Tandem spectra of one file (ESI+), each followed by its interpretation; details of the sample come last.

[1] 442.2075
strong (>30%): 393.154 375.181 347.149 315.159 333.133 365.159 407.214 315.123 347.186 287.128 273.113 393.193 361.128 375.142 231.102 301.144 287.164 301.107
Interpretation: Assigned ions: 347.186 C20H27O5+, 315.159 C19H23O4+. C21H32NO9+; most likely C21H28O9 as [M+NH4]+. No structure assigned. RT = 8.4 min

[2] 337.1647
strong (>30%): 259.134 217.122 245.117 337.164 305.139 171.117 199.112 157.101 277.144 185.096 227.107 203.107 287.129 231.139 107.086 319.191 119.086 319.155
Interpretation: Precursor loses H2O to 319.155, CH4O to 305.139, C2H4O2 to 277.144, C6H12O6 to 157.101. Fragments: 305.139 C17H21O5+, 259.134 C16H19O3+, 245.117 C15H17O3+, 217.122 C14H17O2+. C18H25O6+; most likely C18H24O6 as [M+H]+. No structure assigned. (p = 0.86). RT = 8.4 min

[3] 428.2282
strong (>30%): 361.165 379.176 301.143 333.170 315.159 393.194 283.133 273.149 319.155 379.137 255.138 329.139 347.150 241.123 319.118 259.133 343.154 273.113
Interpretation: Peaks explained: 379.176 C20H27O7+, 333.170 C19H25O5+, 315.159 C19H23O4+, 301.143 C18H21O4+. C21H34NO8+; most likely C21H30O8 as [M+NH4]+. No structure assigned. (p = 0.98). RT = 8.3 min

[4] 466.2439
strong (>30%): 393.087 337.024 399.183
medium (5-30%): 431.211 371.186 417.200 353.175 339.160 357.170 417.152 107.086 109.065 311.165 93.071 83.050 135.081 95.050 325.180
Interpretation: Main product ions: 371.186 C22H27O5+, 353.175 C22H25O4+. C24H36NO8+; most likely C24H32O8 as [M+NH4]+. No structure assigned. (p = 0.94). RT = 8.5 min

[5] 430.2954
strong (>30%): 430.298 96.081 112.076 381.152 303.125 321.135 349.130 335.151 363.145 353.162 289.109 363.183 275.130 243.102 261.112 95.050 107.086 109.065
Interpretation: Ion formula C26H40NO4+; adduct and structure open. A better scan would help confirm this. (p = 0.96). RT = 8.2 min

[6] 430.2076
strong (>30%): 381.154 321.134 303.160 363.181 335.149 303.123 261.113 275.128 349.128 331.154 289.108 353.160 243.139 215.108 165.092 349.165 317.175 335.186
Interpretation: Tentative composition C20H32NO9+. Another ion of the same compound would help confirm this. (p = 0.83). RT = 8.5 min

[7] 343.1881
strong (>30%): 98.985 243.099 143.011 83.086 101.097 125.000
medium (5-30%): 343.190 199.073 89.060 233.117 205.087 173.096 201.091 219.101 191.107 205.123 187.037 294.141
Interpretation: Fragments: 243.099 C8H20O6P+, 143.011 C2H8O5P+, 125.000 C2H6O4P+, 101.097 C6H13O+, 98.985 H4O4P+, 83.086 C6H11+. Tentatively bis(2-butoxyethyl) 2-hydroxyethyl phosphate, CCCCOCCOP(=O)(OCCO)OCCOCCCC (C14H31O7P, [M+H]+). Class: Organic phosphoric acids and derivatives. (p = 0.59). RT = 8.2 min.
Chance of each structure for C14H31O7P [M+H]+: bis(2-butoxyethyl) 2-hydroxyethyl phosphate, CCCCOCCOP(=O)(OCCO)OCCOCCCC, p=59% | CCCCOCCOCCOP(=O)(O)OCCOCCCC (in silico), p=5% | none of these, p=36%

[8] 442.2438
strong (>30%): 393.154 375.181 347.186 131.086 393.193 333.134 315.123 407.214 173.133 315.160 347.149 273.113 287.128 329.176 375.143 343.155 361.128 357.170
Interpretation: Peaks explained: 393.193 C21H29O7+, 375.181 C21H27O6+, 347.186 C20H27O5+, 131.086 C10H11+. Ion formula C22H36NO8+; adduct and structure open. RT = 8.4 min

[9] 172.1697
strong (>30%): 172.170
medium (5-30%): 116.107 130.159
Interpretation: Precursor loses C2H2O to 130.159, C4H8 to 116.107. Peaks explained: 130.159 C8H20N+, 116.107 C6H14NO+. C10H22NO+; most likely C10H21NO as [M+H]+. No structure assigned. Class: Carboxylic acids and derivatives. (p = 0.99). RT = 8.4 min.
Chance of each structure for C10H21NO [M+H]+: N,N-Dibutylacetamide, CCCCN(CCCC)C(C)=O, p=39% | none of these, p=61%

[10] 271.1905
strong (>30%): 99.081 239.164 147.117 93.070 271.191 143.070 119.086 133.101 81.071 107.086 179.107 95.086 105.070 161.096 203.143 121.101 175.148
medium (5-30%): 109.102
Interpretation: Precursor loses CH4O to 239.164. Main product ions: 239.164 C14H23O3+, 99.081 C6H11O+. C15H27O4+; most likely C15H26O4 as [M+H]+. No structure assigned. (p = 0.87). RT = 8.7 min

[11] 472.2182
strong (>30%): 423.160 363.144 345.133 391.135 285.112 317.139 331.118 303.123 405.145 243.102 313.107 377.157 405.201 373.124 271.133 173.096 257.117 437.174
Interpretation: Ion formula C22H34NO10+; adduct and structure open. RT = 8.3 min

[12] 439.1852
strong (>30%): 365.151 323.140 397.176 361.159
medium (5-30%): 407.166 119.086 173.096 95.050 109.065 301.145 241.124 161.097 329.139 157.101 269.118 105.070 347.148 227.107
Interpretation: Precursor loses C2H2O to 397.176. Small ions: 119.086 C9H11+, 109.065 C7H9O+, 95.050 C6H7O+. RT = 8.5 min

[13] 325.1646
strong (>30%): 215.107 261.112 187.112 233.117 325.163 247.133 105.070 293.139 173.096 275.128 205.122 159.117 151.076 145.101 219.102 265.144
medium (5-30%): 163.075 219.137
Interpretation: Precursor loses CH4O to 293.139, C2H4O2 to 265.144, C6H12O6 to 145.101. Small ions: 173.096 C12H13O+, 159.117 C12H15+, 105.070 C8H9+. RT = 8.4 min

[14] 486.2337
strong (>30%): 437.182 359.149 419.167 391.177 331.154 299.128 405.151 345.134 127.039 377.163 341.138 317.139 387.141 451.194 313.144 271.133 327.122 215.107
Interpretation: Peaks explained: 437.182 C22H29O9+, 391.177 C21H27O7+, 127.039 C6H7O3+. C23H36NO10+; most likely C23H32O10 as [M+NH4]+. No structure assigned. RT = 8.3 min

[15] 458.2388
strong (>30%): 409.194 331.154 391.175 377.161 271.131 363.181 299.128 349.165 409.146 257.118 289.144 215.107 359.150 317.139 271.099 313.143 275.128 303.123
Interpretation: Fragments: 391.175 C21H27O7+, 377.161 C20H25O7+, 363.181 C20H27O6+, 349.165 C19H25O6+, 331.154 C19H23O5+, 215.107 C14H15O2+. C22H36NO9+; most likely C22H32O9 as [M+NH4]+. No structure assigned. (p = 0.88). RT = 8.7 min

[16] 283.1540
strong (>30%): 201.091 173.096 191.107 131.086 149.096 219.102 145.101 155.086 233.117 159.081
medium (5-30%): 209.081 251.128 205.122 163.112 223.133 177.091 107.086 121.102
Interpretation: Precursor loses CH4O to 251.128, C2H4O2 to 223.133, C6H10O5 to 121.102. Assigned ions: 201.091 C13H13O2+, 191.107 C12H15O2+, 173.096 C12H13O+. C15H23O5+; most likely C15H22O5 as [M+H]+. No structure assigned. (p = 0.88). RT = 8.7 min

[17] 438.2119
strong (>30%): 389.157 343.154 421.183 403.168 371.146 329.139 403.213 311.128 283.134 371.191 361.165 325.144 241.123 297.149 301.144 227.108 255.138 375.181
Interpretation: Fragment formulas: 343.154 C20H23O5+, 329.139 C19H21O5+. C22H32NO8+; most likely C22H28O8 as [M+NH4]+. No structure assigned. (p = 0.97). RT = 8.2 min

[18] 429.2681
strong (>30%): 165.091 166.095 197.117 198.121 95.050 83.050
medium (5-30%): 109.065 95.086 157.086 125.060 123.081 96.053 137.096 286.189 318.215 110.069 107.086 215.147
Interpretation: Tentative composition C22H38NO7+. What was isolated is the M+1 isotope of that ion. (p = 0.63). RT = 8.5 min

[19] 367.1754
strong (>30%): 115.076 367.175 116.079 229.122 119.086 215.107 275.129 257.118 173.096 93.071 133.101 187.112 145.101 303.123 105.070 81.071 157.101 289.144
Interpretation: Precursor loses C6H12O6 to 187.112. Main product ions: 275.129 C16H19O4+, 257.118 C16H17O3+, 229.122 C15H17O2+, 215.107 C14H15O2+, 119.086 C9H11+, 115.076 C6H11O2+. C19H27O7+; most likely C19H26O7 as [M+H]+. No structure assigned. (p = 0.85). RT = 8.6 min

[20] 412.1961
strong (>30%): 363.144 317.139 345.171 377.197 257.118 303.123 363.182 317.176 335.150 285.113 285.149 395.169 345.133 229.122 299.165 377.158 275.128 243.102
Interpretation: Fragment formulas: 317.139 C18H21O5+, 303.123 C17H19O5+. C20H30NO8+; most likely C20H26O8 as [M+NH4]+. No structure assigned. (p = 0.96). RT = 8.3 min

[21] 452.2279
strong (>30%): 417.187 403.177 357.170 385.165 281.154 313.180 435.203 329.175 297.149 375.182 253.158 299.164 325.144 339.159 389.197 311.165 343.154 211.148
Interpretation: Precursor loses NH3 to 435.203. Assigned ions: 403.177 C22H27O7+, 357.170 C21H25O5+, 313.180 C20H25O3+. C23H34NO8+; most likely C23H30O8 as [M+NH4]+. No structure assigned. Class: Prenol lipids. (p = 0.96). RT = 8.3 min

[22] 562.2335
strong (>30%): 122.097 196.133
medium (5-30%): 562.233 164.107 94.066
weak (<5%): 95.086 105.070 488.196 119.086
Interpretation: Tentative formulas, best first: C21H40NO16+ (95% of fragment height); C34H32N3O5+ (95% of fragment height). Assuming C21H40NO16+: fragment formulas: 196.133 C11H18NO2+, 122.097 C8H12N+. RT = 8.3 min

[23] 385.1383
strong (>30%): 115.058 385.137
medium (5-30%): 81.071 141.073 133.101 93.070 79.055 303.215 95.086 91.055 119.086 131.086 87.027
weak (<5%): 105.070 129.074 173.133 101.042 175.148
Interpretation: Small ions: 133.101 C10H13+, 93.070 C7H9+, 81.071 C6H9+. RT = 8.7 min

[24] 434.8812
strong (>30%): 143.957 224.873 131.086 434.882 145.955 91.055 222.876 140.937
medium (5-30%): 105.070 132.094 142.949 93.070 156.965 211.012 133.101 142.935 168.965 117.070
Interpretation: Small ions: 131.086 C10H11+, 105.070 C8H9+, 91.055 C7H7+. Possible markers: 91.055 (benzyl or tropylium). RT = 8.6 min

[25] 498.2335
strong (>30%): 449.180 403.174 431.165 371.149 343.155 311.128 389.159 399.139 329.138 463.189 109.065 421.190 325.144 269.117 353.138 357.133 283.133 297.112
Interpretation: Tentative composition C24H36NO10+. A better scan would help confirm this. RT = 8.2 min

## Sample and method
Source given for the study: environmental samples
Acquired on: Q Exactive
Preparation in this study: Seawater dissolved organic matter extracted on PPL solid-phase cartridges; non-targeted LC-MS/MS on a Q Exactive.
This injection: extract: PPL solid-phase extraction; setting: California Current Ecosystem, summer 2019; material: seawater dissolved organic matter, PPL extract
Data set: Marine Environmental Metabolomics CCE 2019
